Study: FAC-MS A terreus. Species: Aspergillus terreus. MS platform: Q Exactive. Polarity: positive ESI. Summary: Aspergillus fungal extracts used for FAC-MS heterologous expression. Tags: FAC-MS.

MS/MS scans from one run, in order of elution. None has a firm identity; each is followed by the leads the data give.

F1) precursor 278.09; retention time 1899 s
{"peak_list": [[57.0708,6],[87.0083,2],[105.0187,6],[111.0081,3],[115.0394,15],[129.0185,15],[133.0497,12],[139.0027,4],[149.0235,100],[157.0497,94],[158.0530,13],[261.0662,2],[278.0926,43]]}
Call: By mass alone: 157.0497 C7H9O4+, 133.0497 C5H9O4+, 129.0185 C5H5O4+, 115.0394 C5H7O3+, 105.0187 C3H5O4+.

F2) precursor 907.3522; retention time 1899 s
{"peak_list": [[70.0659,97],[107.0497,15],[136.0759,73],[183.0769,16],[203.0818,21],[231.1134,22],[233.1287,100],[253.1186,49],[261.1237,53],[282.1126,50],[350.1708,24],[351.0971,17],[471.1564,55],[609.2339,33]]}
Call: By mass alone: 136.0759 C8H10NO+, 107.0497 C7H7O+.

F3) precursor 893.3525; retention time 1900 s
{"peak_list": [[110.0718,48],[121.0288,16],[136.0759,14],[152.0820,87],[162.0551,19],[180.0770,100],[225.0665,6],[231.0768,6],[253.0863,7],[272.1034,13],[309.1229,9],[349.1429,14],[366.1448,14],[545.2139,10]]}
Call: By mass alone: 152.0820 C7H10N3O+, 136.0759 C8H10NO+, 110.0718 C5H8N3+.
